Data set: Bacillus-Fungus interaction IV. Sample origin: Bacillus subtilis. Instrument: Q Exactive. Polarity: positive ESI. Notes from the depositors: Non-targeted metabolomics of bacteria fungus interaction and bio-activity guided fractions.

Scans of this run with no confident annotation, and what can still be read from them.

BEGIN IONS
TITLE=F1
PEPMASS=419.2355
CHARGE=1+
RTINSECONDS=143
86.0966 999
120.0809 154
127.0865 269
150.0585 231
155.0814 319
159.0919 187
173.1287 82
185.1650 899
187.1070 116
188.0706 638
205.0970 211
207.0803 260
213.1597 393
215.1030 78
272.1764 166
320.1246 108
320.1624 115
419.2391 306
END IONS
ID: Best ion formula, uncertain: C18H35N4O5S+. This scan alone may not settle the call. (p = 0.66)

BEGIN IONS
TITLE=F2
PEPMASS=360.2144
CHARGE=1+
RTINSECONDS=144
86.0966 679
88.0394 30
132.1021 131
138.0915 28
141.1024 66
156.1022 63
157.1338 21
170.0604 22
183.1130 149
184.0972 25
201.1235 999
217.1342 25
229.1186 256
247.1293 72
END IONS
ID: Fragment formulas: 229.1186 C10H17N2O4+, 201.1235 C9H17N2O3+, 86.0966 C5H12N+. [M+H]+ of C16H29N3O6; a weak lead is Leu-Asp-Ile, CCC(C)C(NC(=O)C(CC(=O)O)NC(=O)C(N)CC(C)C)C(=O)O or something close to it. (p = 0.51).
Ranked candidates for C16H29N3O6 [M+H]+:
Ile-Asp-Ile, CCC(C)C(N)C(=O)NC(CC(=O)O)C(=O)NC(C(=O)O)C(C)CC (13%)
Leu-Asp-Ile, CCC(C)C(NC(=O)C(CC(=O)O)NC(=O)C(N)CC(C)C)C(=O)O (8%)
Ile-Asp-Leu, CCC(C)C(N)C(=O)NC(CC(=O)O)C(=O)NC(CC(C)C)C(=O)O (6%)
Leu-Asp-Leu, CC(C)CC(N)C(=O)NC(CC(=O)O)C(=O)NC(CC(C)C)C(=O)O (6%)
something else (67%)

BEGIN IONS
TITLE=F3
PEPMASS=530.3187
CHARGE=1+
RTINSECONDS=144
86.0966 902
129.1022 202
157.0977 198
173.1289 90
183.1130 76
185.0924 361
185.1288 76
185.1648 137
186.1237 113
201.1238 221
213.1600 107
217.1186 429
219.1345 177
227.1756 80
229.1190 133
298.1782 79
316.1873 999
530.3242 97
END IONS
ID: [M+H]+ of C24H43N5O8; a weak lead is CCC(C)C(N)C(=O)NC(C(=O)N1CCCC1C(=O)NC(CO)C(=O)NC(CC(C)C)C(=O)O)C(C)O or something close to it. Class: Polypeptides. (p = 0.51)

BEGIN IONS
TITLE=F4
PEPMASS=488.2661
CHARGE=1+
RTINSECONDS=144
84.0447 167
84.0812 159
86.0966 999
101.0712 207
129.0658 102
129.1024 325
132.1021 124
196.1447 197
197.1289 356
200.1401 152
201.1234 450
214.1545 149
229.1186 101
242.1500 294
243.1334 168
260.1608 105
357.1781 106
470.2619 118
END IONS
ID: Small ions: 129.0658 C5H9N2O2+, 101.0712 C4H9N2O+, 86.0966 C5H12N+, 84.0812 C5H10N+, 84.0447 C4H6NO+. No formula scored well. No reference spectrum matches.

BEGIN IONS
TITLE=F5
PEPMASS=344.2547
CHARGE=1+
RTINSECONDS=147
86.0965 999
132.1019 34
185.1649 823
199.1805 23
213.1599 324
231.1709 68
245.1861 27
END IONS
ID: [M+H]+ of C17H33N3O4; a weak lead is Val-Leu-Ile, CCC(C)C(NC(=O)C(CC(C)C)NC(=O)C(N)C(C)C)C(=O)O or something close to it. (p = 0.51)

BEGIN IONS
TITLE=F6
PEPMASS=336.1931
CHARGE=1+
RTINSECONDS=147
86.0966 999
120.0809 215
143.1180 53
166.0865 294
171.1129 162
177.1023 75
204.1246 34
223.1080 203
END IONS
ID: Main product ions: 166.0865 C9H12NO2+, 86.0966 C5H12N+. [M+H]+ of C17H25N3O4; a weak lead is Ile-Gly-Phe, CCC(C)C(N)C(=O)NCC(=O)NC(Cc1ccccc1)C(=O)O or something close to it. Class: Polypeptides. (p = 0.60).
Ranked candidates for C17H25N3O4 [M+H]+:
Ile-Gly-Phe, CCC(C)C(N)C(=O)NCC(=O)NC(Cc1ccccc1)C(=O)O (60%)
Leu-Gly-Phe, CC(C)CC(N)C(=O)NCC(=O)NC(Cc1ccccc1)C(=O)O (15%)
something else (25%)

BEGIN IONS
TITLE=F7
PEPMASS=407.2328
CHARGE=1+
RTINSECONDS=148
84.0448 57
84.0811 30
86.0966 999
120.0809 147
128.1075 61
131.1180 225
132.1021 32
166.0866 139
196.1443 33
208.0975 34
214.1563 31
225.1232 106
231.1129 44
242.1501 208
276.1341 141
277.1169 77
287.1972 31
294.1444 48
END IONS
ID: Small ions: 128.1075 C7H14NO+, 120.0809 C8H10N+, 86.0966 C5H12N+, 84.0448 C4H6NO+. No formula scored well. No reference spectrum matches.

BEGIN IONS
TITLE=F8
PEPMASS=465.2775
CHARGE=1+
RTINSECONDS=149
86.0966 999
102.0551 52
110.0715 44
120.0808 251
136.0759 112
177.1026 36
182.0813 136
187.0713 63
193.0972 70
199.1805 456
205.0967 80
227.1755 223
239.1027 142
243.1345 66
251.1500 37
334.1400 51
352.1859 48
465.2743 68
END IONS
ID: Small ions: 120.0808 C8H10N+, 102.0551 C4H8NO2+, 86.0966 C5H12N+. Tentative formulas, best first: C25H41N2O4S+ (score 0.09, explains 90%). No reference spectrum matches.
